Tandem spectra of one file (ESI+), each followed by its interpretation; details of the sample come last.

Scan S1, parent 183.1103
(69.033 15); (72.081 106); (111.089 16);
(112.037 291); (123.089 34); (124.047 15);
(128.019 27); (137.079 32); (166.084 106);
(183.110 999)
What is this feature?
[M+Na]+ of C7H16N2O2; best candidate, uncertain: Putreanine, NCCCCNCCC(=O)O. Likely class: Carboxylic acids and derivatives. Elutes at 18 s.
Annotated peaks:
  69.033 C4H5O+
  72.081 C4H10N+
  111.089 C4H12N2Na+ loss of C3H4O2
  112.037 C3H7NNaO2+ loss of C4H9N
  123.089 C5H12N2Na+ loss of C2H4O2
  166.084 C7H13NNaO2+ loss of NH3
  183.110 C7H16N2NaO2+ (precursor)
Possible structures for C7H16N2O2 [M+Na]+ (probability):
  0.68 Putreanine, NCCCCNCCC(=O)O
  0.32 none of these

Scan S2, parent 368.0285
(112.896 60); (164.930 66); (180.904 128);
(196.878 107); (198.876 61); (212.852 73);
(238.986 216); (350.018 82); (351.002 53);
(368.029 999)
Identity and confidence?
Likely inorganic or metal-containing ion. Elutes at 18 s.

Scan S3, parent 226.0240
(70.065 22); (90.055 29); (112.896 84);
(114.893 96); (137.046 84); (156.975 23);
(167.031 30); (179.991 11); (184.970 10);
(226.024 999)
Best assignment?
Fragments with one fitting formula: 137.046 C5H5N4O+, 90.055 C3H8NO2+. Elutes at 18 s.

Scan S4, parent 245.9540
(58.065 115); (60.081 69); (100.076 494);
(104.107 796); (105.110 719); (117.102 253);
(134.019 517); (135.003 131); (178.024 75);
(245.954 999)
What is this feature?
No confident match or formula. Elutes at 18 s.

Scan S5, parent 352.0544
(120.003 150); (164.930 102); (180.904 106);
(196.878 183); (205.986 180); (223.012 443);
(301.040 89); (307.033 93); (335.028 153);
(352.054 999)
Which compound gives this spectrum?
Precursor loses NH3 to 335.028, CH3NO to 307.033, C5H7NO3 to 223.012. Elutes at 18 s.

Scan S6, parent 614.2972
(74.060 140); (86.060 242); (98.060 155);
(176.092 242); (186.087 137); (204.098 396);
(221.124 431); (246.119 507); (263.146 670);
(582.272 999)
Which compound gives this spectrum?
Precursor loses CH4O to 582.272. Fragments with one fitting formula: 98.060 C5H8NO+, 86.060 C4H8NO+, 74.060 C3H8NO+. Elutes at 19 s.

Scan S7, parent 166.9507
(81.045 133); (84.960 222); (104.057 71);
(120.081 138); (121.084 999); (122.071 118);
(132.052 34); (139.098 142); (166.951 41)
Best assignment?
No annotation. Elutes at 19 s.

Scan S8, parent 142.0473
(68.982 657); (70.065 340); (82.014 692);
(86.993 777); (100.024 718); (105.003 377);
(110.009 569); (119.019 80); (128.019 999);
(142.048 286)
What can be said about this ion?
Ion formula C4H9NNaO3+; adduct and structure open. Another ion of the same compound would help confirm this. Much of the strong signal is not assigned to this ion. Elutes at 20 s.

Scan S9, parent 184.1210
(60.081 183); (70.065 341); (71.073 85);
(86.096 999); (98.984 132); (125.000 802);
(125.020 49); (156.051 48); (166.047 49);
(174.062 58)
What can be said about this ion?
[M+K]+ of C7H19N3, probably spermidine, NCCCCNCCCN. Another ion of the same compound would help confirm this. Elutes at 20 s.
Annotated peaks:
  60.081 C3H10N+
  70.065 C4H8N+
  86.096 C5H12N+ loss of C2H7KN2

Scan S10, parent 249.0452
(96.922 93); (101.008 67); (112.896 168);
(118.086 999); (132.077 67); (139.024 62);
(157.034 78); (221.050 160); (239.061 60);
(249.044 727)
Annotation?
Precursor loses CO to 221.050. Elutes at 23 s.

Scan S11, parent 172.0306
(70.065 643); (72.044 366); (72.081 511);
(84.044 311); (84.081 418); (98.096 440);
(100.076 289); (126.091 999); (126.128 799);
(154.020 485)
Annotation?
Precursor loses H2O to 154.020. Elutes at 24 s.

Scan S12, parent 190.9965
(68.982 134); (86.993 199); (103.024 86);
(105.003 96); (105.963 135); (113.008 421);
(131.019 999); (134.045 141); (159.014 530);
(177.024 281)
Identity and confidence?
Not annotated. Elutes at 24 s.

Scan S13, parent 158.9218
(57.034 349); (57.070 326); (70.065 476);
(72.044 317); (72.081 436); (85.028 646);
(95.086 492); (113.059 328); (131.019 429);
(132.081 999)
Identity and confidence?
Unknown. Elutes at 29 s.

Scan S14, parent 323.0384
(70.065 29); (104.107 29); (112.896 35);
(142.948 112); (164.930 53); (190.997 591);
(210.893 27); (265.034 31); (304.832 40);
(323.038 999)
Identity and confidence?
Ranked ion formulas (unconfirmed): C8H12N4O8P+ (score 0.10, explains 42%). Precursor loses C5H8O4 to 190.997. Elutes at 29 s.

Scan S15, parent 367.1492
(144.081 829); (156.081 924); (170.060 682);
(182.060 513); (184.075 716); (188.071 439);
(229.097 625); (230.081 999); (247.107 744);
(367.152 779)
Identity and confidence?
Possibly a dimer of the ion at 184.075. Ranked ion formulas (unconfirmed): C17H23N2O7+ (score 0.90, explains 97%). Top candidate: [M+H]+ of C17H22N2O7. Assuming C17H23N2O7+: fragment formulas: 247.107 C13H15N2O3+, 230.081 C13H12NO3+, 229.097 C13H13N2O2+, 188.071 C11H10NO2+, 184.075 C12H10NO+, 182.060 C12H8NO+, 170.060 C11H8NO+, 156.081 C11H10N+, 144.081 C10H10N+. Elutes at 34 s.

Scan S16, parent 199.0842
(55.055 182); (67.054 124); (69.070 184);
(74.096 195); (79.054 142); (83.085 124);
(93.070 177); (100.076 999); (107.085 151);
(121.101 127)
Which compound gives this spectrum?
Fragments with one fitting formula: 107.085 C8H11+, 100.076 C5H10NO+, 93.070 C7H9+, 83.085 C6H11+, 79.054 C6H7+, 74.096 C4H12N+, 69.070 C5H9+, 67.054 C5H7+, 55.055 C4H7+. Elutes at 35 s.

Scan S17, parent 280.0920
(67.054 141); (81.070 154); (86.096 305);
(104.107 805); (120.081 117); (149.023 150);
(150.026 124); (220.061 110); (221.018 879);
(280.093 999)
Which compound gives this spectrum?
[M+Na]+ of C8H20NO6P; best candidate, uncertain: Glycero-3-phosphocholine, C[N+](C)(C)CCOP(=O)([O-])OCC(O)CO. Elutes at 35 s.
Annotated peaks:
  67.054 C5H7+
  81.070 C6H9+
  86.096 C5H12N+
  104.107 C5H14NO+
  120.081 C8H10N+
  221.018 C5H11NaO6P+ loss of C3H9N
  280.093 C8H20NNaO6P+ (precursor)
Possible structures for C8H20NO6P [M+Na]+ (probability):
  0.58 Glycero-3-phosphocholine, C[N+](C)(C)CCOP(=O)([O-])OCC(O)CO
  0.09 beta-glycerylphosphocholine, C[N+](C)(C)CCOP(=O)([O-])OC(CO)CO
  0.33 none of these

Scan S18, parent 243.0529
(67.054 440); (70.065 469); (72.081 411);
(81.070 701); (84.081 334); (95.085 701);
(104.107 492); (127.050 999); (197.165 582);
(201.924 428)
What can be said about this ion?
[M+K]+ of C11H12N2O2; best candidate, uncertain: Tryptophan, NC(Cc1c[nH]c2ccccc12)C(=O)O. Another ion of the same compound would help confirm this. Elutes at 37 s.
Annotated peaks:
  67.054 C5H7+
  70.065 C4H8N+
  81.070 C6H9+
  84.081 C5H10N+
  95.085 C7H11+
  127.050 C5H7N2O2+

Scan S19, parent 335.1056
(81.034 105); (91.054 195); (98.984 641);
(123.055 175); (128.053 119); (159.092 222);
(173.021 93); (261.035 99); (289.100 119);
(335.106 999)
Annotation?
Ion formula C16H19N2O4S+; adduct and structure open. Elutes at 38 s.
Annotated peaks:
  81.034 C5H5O+
  91.054 C7H7+
  123.055 C6H7N2O+
  128.053 C6H10NS+
  159.092 C10H11N2+
  289.100 C15H17N2O2S+ loss of CH2O2
  335.106 C16H19N2O4S+ (precursor)

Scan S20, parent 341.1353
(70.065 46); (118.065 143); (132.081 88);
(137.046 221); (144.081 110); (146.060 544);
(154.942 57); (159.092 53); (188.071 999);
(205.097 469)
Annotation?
Ranked ion formulas (unconfirmed): C16H17N6O3+ (score 0.46, explains 88%). Fragments with one fitting formula: 159.092 C10H11N2+, 144.081 C10H10N+, 137.046 C5H5N4O+, 132.081 C9H10N+, 118.065 C8H8N+. Elutes at 43 s.

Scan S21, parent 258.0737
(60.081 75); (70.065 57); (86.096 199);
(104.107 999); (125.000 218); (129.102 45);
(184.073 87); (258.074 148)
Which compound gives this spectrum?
[M+K]+ of C9H17NO5; best candidate, uncertain: pantothenic acid, CC(C)(CO)C(O)C(=O)NCCC(=O)O. Another ion of the same compound would help confirm this. Elutes at 44 s.
Annotated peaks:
  60.081 C3H10N+
  70.065 C4H8N+
  86.096 C5H12N+
  104.107 C5H14NO+
  125.000 C4H6KO2+
  184.073 C7H15KNO2+ loss of C2H2O3
  258.074 C9H17KNO5+ (precursor)

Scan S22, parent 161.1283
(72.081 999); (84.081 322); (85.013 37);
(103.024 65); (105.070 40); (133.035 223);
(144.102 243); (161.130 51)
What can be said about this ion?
Tentative composition C7H17N2O2+. This spectrum alone may not be enough to confirm it. Elutes at 45 s.
Annotated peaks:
  72.081 C4H10N+ loss of C3H7NO2
  84.081 C5H10N+ loss of C2H7NO2
  144.102 C7H14NO2+ loss of NH3
  161.130 C7H17N2O2+ (precursor)

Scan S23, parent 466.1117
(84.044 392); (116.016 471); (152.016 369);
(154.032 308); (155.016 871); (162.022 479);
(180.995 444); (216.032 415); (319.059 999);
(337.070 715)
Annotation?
Ion C16H24N3O11S+, likely [M+H]+ of C16H23N3O11S; structure open. Likely class: Carboxylic acids and derivatives. Elutes at 50 s.
Annotated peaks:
  84.044 C4H6NO+
  116.016 C4H6NOS+
  152.016 C7H6NOS+
  154.032 C7H8NOS+
  155.016 C7H7O2S+
  162.022 C5H8NO3S+
  180.995 C8H5O3S+
  216.032 C8H10NO4S+
  319.059 C11H15N2O7S+
  337.070 C11H17N2O8S+

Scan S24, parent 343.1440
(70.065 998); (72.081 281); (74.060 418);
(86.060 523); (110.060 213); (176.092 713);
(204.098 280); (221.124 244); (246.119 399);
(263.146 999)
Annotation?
Fragments with one fitting formula: 110.060 C6H8NO+, 86.060 C4H8NO+, 74.060 C3H8NO+, 72.081 C4H10N+, 70.065 C4H8N+. Possible markers: 70.065 (proline immonium). Elutes at 57 s.

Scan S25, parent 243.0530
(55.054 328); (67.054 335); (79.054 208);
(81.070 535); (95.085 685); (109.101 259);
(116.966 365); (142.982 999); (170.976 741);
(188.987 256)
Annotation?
Fragments with one fitting formula: 95.085 C7H11+, 81.070 C6H9+, 79.054 C6H7+, 67.054 C5H7+, 55.054 C4H7+. Elutes at 62 s.

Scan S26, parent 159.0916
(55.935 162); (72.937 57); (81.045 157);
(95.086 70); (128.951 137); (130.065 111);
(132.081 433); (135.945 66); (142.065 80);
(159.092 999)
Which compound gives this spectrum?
Tentative composition C10H11N2+. Elutes at 64 s.
Annotated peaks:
  81.045 C4H5N2+ loss of C6H6
  130.065 C9H8N+ loss of CH3N
  132.081 C9H10N+ loss of HCN
  142.065 C10H8N+ loss of NH3
  159.092 C10H11N2+ (precursor)

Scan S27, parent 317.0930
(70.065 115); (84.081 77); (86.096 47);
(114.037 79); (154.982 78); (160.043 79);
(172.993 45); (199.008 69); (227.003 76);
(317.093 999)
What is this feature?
Fragments with one fitting formula: 86.096 C5H12N+, 84.081 C5H10N+, 70.065 C4H8N+. Possible markers: 86.096 (leucine or isoleucine immonium), 84.081 (lysine or pipecolate immonium), 70.065 (proline immonium). Elutes at 69 s.

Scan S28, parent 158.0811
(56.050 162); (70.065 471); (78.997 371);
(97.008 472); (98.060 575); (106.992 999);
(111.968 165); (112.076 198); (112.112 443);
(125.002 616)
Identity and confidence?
Ion C7H12NO3+, likely [M+H]+ of C7H11NO3; structure open. Elutes at 77 s.

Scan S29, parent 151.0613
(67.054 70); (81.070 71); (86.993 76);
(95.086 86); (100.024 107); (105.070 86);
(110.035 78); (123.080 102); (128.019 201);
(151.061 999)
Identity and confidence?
Ion formula C6H7N4O+; adduct and structure open. Elutes at 100 s.

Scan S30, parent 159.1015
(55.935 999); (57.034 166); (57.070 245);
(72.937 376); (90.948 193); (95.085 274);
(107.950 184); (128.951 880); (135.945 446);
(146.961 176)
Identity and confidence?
Tentative composition C8H15O3+. Much of the strong signal is not assigned to this ion. Elutes at 103 s.

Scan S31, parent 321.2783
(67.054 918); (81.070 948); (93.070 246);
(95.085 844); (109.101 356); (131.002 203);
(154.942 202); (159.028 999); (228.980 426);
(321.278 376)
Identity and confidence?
Ion formula C21H37O2+; adduct and structure open. Elutes at 109 s.
Annotated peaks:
  67.054 C5H7+
  81.070 C6H9+
  93.070 C7H9+
  95.085 C7H11+
  109.101 C8H13+
  321.278 C21H37O2+ (precursor)
Possible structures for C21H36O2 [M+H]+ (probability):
  0.12 pregnanediol, CC(O)C1CCC2C3CCC4CC(O)CCC4(C)C3CCC12C
  0.88 none of these

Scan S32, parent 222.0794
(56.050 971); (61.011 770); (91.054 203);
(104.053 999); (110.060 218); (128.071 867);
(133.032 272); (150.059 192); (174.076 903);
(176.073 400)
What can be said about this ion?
[M+H]+ of C8H15NO4S, probably N-lactoyl-Methionine, CSCCC(NC(=O)C(C)O)C(=O)O. Elutes at 112 s.
Annotated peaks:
  56.050 C3H6N+
  61.011 C2H5S+
  91.054 C7H7+
  104.053 C4H10NS+
  110.060 C6H8NO+
  128.071 C6H10NO2+ loss of C2H6O2S
  133.032 C5H9O2S+ (*C(CCSC)C(=O)O)
  150.059 C5H12NO2S+ (*NC(CCSC)C(=O)O)
  174.076 C7H12NO4+ loss of CH4S
  176.073 C7H14NO2S+ loss of CH2O2
Possible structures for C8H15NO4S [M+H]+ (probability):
  0.74 N-lactoyl-Methionine, CSCCC(NC(=O)C(C)O)C(=O)O
  0.26 none of these

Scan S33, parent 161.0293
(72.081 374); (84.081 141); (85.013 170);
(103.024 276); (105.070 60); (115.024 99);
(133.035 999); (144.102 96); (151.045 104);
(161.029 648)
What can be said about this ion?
Probably not a sample metabolite as such: magnesium adduct ion, MgC4H9O5+. Elutes at 118 s.

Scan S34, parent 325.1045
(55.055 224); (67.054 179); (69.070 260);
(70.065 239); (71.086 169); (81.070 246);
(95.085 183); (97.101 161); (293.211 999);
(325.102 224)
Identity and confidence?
Fragments with one fitting formula: 97.101 C7H13+, 95.085 C7H11+, 81.070 C6H9+, 71.086 C5H11+, 70.065 C4H8N+, 69.070 C5H9+, 67.054 C5H7+, 55.055 C4H7+. Possible markers: 70.065 (proline immonium). Elutes at 118 s.

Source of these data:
Organism or sample type: Mus musculus
Instrument: Q Exactive
Study design: Mouse oesophagus tissue extracts from a Chagas disease model, comparing infected and uninfected animals collected at 12 and 89 days.
Preparation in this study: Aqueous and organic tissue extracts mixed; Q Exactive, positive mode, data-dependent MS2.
Material: oesophagus tissue
Method: Q Exactive, positive mode, ddMS2
Extract: aqueous and organic extracts mixed
Dataset: Mice GIMap Oesophagus Positive
